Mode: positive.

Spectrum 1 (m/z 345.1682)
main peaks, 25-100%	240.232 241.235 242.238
Best ion formula, uncertain: C20H25O5+. This scan alone may not settle the call. Some main peaks are unassigned, so the spectrum may be mixed. Retention 8.6 min.

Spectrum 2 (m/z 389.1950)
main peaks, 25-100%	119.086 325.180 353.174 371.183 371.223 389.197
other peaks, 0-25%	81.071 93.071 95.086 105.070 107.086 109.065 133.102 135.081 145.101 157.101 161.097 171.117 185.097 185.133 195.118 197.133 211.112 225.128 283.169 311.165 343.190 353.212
Best ion formula, uncertain: C22H29O6+. Confidence 0.57. Retention 8.6 min.
Peak assignments: 81.071 C6H9+; 93.071 C7H9+; 95.086 C7H11+; 105.070 C8H9+; 107.086 C8H11+; 109.065 C7H9O+; 119.086 C9H11+; 133.102 C10H13+; 135.081 C9H11O+; 145.101 C11H13+; 157.101 C12H13+; 161.097 C11H13O+; 171.117 C13H15+; 185.097 C13H13O+; 185.133 C14H17+; 195.118 C15H15+; 197.133 C15H17+; 211.112 C15H15O+; 225.128 C16H17O+; 283.169 C19H23O2+; 311.165 C20H23O3+ (C2H6O3 lost); 343.190 C21H27O4+ (CH2O2 lost); 389.197 C22H29O6+ (precursor)

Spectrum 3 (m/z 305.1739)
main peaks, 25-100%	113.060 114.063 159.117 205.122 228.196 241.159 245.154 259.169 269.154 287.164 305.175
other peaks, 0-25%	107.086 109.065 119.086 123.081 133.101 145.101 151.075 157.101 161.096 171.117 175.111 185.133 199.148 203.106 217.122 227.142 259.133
Composition C18H25O4+; not identified further. Confidence 1.00. Retention 8.6 min.
Peak assignments: 107.086 C8H11+; 109.065 C7H9O+; 113.060 C6H9O2+; 119.086 C9H11+; 123.081 C8H11O+; 133.101 C10H13+; 145.101 C11H13+; 151.075 C9H11O2+; 157.101 C12H13+; 159.117 C12H15+; 171.117 C13H15+; 175.111 C12H15O+; 185.133 C14H17+; 199.148 C15H19+; 205.122 C13H17O2+; 217.122 C14H17O2+ (C4H8O2 lost); 241.159 C17H21O+ (CH2O2 + H2O lost); 245.154 C16H21O2+ (C2H4O2 lost); 287.164 C18H23O3+ (H2O lost); 305.175 C18H25O4+ (precursor)

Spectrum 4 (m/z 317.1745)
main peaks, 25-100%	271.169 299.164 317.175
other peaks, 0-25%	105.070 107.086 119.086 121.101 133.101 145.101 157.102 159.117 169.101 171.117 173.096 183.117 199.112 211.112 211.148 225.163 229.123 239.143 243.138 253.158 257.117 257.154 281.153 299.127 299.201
Ion C19H25O4+, likely [M+H]+ of C19H24O4; structure open. Confidence 0.74. Retention 8.6 min.
Peak assignments: 105.070 C8H9+; 107.086 C8H11+; 119.086 C9H11+; 121.101 C9H13+; 133.101 C10H13+; 145.101 C11H13+; 157.102 C12H13+; 159.117 C12H15+; 169.101 C13H13+; 171.117 C13H15+; 173.096 C12H13O+; 183.117 C14H15+; 199.112 C14H15O+; 211.112 C15H15O+; 229.123 C15H17O2+ (C4H8O2 lost); 239.143 C17H19O+ (C2H6O3 lost); 257.154 C17H21O2+ (C2H4O2 lost); 271.169 C18H23O2+ (CH2O2 lost); 317.175 C19H25O4+ (precursor)

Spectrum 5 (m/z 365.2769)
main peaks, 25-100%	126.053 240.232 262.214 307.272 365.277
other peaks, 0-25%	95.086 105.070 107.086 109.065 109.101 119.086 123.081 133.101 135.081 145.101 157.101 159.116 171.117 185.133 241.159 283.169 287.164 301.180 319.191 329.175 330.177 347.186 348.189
Best ion formula, uncertain: C19H38N2NaO3+. This scan alone may not settle the call. Confidence 0.88. Retention 8.6 min.
Peak assignments: 95.086 C7H11+; 105.070 C8H9+; 107.086 C8H11+; 109.065 C7H9O+; 109.101 C8H13+; 119.086 C9H11+; 123.081 C8H11O+; 126.053 C4H9NNaO2+; 133.101 C10H13+; 135.081 C9H11O+; 145.101 C11H13+; 157.101 C12H13+; 171.117 C13H15+; 185.133 C14H17+; 240.232 C15H30NO+; 262.214 C15H29NNaO+; 365.277 C19H38N2NaO3+ (precursor)

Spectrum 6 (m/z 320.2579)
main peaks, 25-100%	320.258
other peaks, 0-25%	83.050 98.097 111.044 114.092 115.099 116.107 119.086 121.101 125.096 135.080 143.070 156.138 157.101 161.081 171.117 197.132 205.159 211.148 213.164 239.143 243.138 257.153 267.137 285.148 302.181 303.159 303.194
Ion C20H34NO2+, likely [M+H]+ of C20H33NO2; structure open. Confidence 0.78. Retention 8.6 min.
Peak assignments: 83.050 C5H7O+; 98.097 C6H12N+; 111.044 C6H7O2+; 114.092 C6H12NO+; 116.107 C6H14NO+; 119.086 C9H11+; 121.101 C9H13+; 125.096 C8H13O+; 135.080 C9H11O+; 156.138 C9H18NO+; 157.101 C12H13+; 171.117 C13H15+; 205.159 C14H21O+; 320.258 C20H34NO2+ (precursor)

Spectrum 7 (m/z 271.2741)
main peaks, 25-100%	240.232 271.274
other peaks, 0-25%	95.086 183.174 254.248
Composition C16H35N2O+; not identified further. Retention 8.6 min.

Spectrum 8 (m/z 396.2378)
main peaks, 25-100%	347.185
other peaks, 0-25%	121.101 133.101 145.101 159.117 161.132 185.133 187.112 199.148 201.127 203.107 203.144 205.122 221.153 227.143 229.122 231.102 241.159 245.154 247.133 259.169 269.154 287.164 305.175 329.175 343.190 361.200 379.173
Ion C21H34NO6+, likely [M+NH4]+ of C21H30O6; structure open. Retention 8.6 min.

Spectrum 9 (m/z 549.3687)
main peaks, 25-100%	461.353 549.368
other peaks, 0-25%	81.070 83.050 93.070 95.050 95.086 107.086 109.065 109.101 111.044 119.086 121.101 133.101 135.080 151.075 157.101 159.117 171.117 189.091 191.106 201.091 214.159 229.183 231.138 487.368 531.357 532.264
Low-mass fragments fit 171.117 C13H15+, 121.101 C9H13+, 119.086 C9H11+, 111.044 C6H7O2+, 109.101 C8H13+, 109.065 C7H9O+, 107.086 C8H11+, 95.086 C7H11+, 95.050 C6H7O+, 93.070 C7H9+, 83.050 C5H7O+, 81.070 C6H9+. Retention 8.6 min.

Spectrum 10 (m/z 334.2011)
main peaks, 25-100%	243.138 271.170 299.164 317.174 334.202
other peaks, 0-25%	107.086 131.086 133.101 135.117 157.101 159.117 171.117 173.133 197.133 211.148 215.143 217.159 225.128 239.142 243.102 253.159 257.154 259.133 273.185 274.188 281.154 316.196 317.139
Ion C19H28NO4+, likely [M+NH4]+ of C19H24O4; structure open. Retention 8.7 min.

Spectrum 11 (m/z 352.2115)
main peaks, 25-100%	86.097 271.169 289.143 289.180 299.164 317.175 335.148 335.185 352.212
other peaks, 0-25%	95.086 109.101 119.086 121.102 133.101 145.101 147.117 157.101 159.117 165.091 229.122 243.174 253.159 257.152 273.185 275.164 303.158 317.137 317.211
Composition C19H30NO5+; not identified further. Retention 8.7 min.

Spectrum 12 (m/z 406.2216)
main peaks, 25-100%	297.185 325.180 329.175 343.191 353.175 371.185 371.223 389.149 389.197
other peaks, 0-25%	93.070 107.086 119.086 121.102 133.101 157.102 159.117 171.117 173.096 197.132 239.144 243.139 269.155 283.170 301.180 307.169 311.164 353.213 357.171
Ion C22H32NO6+, likely [M+NH4]+ of C22H28O6; structure open. Confidence 0.95. Retention 8.7 min.
Peak assignments: 93.070 C7H9+; 107.086 C8H11+; 119.086 C9H11+; 121.102 C9H13+; 133.101 C10H13+; 157.102 C12H13+; 159.117 C12H15+; 171.117 C13H15+; 173.096 C12H13O+; 197.132 C15H17+; 239.144 C17H19O+; 243.139 C16H19O2+; 269.155 C18H21O2+; 283.170 C19H23O2+; 297.185 C20H25O2+; 301.180 C19H25O3+; 325.180 C21H25O3+ (CH7NO3 lost); 329.175 C20H25O4+ (C2H7NO2 lost); 343.191 C21H27O4+ (CH5NO2 lost); 357.171 C21H25O5+ (CH7NO lost); 389.197 C22H29O6+ (NH3 lost)

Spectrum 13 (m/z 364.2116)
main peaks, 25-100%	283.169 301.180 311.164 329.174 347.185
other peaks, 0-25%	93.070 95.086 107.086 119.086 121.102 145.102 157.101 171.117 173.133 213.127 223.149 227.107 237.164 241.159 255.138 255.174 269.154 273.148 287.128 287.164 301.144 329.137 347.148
Ion C20H30NO5+, likely [M+NH4]+ of C20H26O5; structure open. Confidence 0.97. Retention 8.7 min.
Peak assignments: 93.070 C7H9+; 95.086 C7H11+; 107.086 C8H11+; 119.086 C9H11+; 121.102 C9H13+; 145.102 C11H13+; 157.101 C12H13+; 171.117 C13H15+; 173.133 C13H17+; 213.127 C15H17O+; 223.149 C17H19+; 237.164 C18H21+; 241.159 C17H21O+; 255.138 C17H19O2+; 269.154 C18H21O2+ (C2H9NO3 lost); 283.169 C19H23O2+ (CH7NO3 lost); 287.164 C18H23O3+ (C2H7NO2 lost); 301.144 C18H21O4+ (C2H9NO lost); 301.180 C19H25O3+ (CH5NO2 lost)

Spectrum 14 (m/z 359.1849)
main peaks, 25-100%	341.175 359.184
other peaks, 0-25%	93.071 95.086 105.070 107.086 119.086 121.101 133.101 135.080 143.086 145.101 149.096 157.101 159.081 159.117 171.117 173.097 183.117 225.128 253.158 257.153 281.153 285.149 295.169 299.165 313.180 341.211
Mass differences fit H2O to 341.175, CH2O2 to 313.180, C2H4O2 to 299.165, CH2O2 + H2O to 295.169. Low-mass fragments fit 159.081 C11H11O+, 149.096 C10H13O+, 145.101 C11H13+, 143.086 C11H11+, 135.080 C9H11O+, 133.101 C10H13+, 121.101 C9H13+, 119.086 C9H11+, 107.086 C8H11+, 105.070 C8H9+, 95.086 C7H11+, 93.071 C7H9+. Retention 8.7 min.

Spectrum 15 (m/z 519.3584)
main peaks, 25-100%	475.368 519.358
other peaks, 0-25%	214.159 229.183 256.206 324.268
Ion C33H47N2O3+, likely [M+H]+ of C33H46N2O3; structure open. Confidence 0.73. Retention 8.8 min.
Peak assignments: 214.159 C15H20N+; 229.183 C16H23N+•; 256.206 C18H26N+; 475.368 C32H47N2O+ (CO2 lost); 519.358 C33H47N2O3+ (precursor)

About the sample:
Source given for the study: environmental samples
Instrument: Q Exactive
Study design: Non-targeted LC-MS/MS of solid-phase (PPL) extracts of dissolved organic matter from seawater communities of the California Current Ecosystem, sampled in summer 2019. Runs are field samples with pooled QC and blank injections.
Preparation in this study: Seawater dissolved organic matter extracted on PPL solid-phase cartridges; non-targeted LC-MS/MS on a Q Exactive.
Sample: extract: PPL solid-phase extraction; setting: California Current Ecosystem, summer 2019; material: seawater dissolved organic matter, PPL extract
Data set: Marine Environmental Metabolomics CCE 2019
